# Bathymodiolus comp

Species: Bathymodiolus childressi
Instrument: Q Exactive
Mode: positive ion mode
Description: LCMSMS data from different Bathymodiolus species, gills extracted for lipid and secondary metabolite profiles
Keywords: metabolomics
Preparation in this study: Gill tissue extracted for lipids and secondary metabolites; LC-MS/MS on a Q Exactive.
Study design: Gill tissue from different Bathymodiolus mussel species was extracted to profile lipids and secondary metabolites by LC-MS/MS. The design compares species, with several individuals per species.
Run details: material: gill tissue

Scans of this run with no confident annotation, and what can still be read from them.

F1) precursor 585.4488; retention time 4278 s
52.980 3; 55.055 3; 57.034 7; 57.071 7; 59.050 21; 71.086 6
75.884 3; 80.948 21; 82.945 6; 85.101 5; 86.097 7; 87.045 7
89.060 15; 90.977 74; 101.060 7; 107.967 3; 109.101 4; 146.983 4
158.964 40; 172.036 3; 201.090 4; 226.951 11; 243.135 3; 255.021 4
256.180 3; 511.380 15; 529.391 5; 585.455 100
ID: Low-mass fragments fit 101.060 C5H9O2+, 89.060 C4H9O2+, 87.045 C4H7O2+, 86.097 C5H12N+, 85.101 C6H13+, 71.086 C5H11+. Possible markers: 89.060 (polyethylene glycol unit).

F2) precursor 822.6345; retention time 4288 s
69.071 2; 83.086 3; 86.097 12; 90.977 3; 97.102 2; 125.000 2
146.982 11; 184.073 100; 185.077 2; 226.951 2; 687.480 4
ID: Probably PC O-40:5, C48H88NO7P, as [M+H]+. (p = 0.86).
Peak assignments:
  184.073 C5H15NO4P+
  86.097 C5H12N+

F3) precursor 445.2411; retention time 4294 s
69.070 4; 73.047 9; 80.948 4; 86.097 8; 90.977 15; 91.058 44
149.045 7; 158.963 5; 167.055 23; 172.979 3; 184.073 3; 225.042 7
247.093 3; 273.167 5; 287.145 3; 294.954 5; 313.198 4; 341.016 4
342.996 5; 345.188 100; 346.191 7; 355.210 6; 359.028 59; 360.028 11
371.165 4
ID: Low-mass fragments fit 149.045 C5H9O5+, 86.097 C5H12N+.

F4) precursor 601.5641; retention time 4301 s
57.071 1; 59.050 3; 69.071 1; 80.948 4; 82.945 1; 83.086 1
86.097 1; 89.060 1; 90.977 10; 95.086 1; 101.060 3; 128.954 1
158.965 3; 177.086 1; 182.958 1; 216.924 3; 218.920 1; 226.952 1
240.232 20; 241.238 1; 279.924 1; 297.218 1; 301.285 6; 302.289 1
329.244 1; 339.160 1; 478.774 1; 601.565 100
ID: Low-mass fragments fit 101.060 C5H9O2+, 95.086 C7H11+, 89.060 C4H9O2+.

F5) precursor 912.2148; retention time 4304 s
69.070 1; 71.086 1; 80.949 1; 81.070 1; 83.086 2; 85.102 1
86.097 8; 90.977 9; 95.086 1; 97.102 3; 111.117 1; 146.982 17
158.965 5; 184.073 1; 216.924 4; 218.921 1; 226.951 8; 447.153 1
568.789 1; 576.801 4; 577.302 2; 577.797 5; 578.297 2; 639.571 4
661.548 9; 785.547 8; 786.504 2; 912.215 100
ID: Low-mass fragments fit 111.117 C8H15+, 97.102 C7H13+, 95.086 C7H11+, 86.097 C5H12N+, 85.102 C6H13+, 83.086 C6H11+, 81.070 C6H9+, 71.086 C5H11+, 69.070 C5H9+.

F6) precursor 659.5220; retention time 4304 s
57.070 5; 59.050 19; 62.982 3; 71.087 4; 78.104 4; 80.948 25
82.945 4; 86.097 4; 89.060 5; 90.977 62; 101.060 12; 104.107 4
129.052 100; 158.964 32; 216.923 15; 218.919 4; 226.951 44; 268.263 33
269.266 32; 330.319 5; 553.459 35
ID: Tentative composition C39H72NaO6+. This spectrum alone may not be enough to confirm it. Some main peaks are unassigned, so the spectrum may be mixed.

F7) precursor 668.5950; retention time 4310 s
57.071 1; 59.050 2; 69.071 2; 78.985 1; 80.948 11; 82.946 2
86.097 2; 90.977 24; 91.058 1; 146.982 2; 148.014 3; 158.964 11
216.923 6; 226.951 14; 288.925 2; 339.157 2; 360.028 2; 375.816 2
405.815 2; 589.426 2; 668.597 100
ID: Likely inorganic or metal-containing ion. (p = 0.80)

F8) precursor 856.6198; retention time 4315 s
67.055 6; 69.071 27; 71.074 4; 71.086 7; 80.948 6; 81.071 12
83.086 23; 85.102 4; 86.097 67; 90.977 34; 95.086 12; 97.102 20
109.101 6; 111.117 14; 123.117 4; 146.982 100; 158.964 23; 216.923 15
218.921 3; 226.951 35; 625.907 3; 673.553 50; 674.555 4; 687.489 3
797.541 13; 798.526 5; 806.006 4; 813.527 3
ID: Low-mass fragments fit 111.117 C8H15+, 109.101 C8H13+, 97.102 C7H13+, 95.086 C7H11+, 86.097 C5H12N+, 83.086 C6H11+, 81.071 C6H9+, 71.086 C5H11+, 69.071 C5H9+, 67.055 C5H7+. Possible markers: 86.097 (leucine or isoleucine immonium).

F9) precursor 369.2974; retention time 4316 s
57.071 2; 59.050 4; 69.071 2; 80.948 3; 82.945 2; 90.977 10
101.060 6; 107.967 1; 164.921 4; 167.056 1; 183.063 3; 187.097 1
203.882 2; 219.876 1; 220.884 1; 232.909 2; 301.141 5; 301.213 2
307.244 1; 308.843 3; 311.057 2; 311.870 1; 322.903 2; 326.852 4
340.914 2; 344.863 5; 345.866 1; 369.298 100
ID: Low-mass fragments fit 101.060 C5H9O2+, 57.071 C4H9+.

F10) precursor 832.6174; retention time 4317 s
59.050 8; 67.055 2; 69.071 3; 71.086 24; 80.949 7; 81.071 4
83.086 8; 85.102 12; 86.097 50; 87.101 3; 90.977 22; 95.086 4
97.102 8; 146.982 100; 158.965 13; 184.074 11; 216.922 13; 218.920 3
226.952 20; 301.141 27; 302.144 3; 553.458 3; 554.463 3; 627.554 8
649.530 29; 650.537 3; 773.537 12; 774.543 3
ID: Low-mass fragments fit 97.102 C7H13+, 86.097 C5H12N+, 85.102 C6H13+, 83.086 C6H11+, 71.086 C5H11+.

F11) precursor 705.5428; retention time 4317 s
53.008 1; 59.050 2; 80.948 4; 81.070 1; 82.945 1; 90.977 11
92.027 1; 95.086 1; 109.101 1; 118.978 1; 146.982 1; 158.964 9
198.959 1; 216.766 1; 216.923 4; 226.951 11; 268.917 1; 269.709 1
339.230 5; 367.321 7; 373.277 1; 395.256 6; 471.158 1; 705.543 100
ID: Low-mass fragments fit 109.101 C8H13+, 95.086 C7H11+, 81.070 C6H9+, 59.050 C3H7O+.

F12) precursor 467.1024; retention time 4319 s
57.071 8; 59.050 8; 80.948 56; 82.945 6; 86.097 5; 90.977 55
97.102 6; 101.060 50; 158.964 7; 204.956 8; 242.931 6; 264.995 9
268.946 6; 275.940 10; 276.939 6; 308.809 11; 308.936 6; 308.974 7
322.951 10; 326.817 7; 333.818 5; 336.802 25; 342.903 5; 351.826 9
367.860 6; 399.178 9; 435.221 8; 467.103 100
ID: Likely inorganic or metal-containing ion. (p = 0.80)

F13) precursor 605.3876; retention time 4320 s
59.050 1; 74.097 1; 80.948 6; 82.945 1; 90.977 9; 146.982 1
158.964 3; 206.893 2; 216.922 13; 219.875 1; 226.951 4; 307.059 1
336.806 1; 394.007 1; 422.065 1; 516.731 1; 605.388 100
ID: Low-mass fragments fit 74.097 C4H12N+, 59.050 C3H7O+.

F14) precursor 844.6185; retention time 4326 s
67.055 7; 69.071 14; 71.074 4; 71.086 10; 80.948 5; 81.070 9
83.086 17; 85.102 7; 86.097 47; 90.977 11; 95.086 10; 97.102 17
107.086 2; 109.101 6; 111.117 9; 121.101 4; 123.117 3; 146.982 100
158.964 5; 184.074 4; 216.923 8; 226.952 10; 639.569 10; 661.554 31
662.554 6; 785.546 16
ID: Precursor loses C3H9N to 785.546. Low-mass fragments fit 111.117 C8H15+, 109.101 C8H13+, 97.102 C7H13+, 95.086 C7H11+, 86.097 C5H12N+, 85.102 C6H13+, 83.086 C6H11+, 81.070 C6H9+, 71.086 C5H11+, 69.071 C5H9+.

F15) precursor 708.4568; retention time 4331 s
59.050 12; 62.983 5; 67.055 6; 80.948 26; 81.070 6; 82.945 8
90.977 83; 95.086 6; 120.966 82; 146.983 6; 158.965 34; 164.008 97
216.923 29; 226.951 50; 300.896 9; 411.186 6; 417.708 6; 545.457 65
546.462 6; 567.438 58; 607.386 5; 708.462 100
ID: C37H68NNaO8P+; most likely C37H68NO8P as [M+Na]+. No structure assigned.

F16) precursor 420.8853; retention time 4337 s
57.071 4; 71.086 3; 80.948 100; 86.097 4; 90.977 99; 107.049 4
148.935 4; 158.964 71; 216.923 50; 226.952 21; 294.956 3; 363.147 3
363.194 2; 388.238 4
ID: Likely inorganic or metal-containing ion. (p = 0.80)

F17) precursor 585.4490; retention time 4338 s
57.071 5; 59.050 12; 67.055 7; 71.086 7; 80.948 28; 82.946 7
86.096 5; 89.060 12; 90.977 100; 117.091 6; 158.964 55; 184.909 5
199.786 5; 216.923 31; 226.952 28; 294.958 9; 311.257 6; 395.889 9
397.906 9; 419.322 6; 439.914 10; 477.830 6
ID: Low-mass fragments fit 117.091 C6H13O2+, 89.060 C4H9O2+, 86.096 C5H12N+, 71.086 C5H11+, 67.055 C5H7+.

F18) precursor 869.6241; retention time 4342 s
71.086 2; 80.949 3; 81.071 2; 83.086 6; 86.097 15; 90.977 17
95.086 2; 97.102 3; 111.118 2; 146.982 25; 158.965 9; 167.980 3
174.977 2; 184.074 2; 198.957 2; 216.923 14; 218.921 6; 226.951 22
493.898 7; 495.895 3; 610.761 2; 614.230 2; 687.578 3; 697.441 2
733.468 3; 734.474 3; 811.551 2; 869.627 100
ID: Low-mass fragments fit 111.118 C8H15+, 97.102 C7H13+, 95.086 C7H11+, 86.097 C5H12N+, 83.086 C6H11+, 71.086 C5H11+.

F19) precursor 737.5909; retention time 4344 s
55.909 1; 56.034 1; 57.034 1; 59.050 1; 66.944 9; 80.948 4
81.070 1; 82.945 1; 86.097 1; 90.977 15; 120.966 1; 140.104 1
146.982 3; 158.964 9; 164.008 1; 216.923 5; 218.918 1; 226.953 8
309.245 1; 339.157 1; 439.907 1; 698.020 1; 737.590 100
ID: Low-mass fragments fit 86.097 C5H12N+, 81.070 C6H9+.
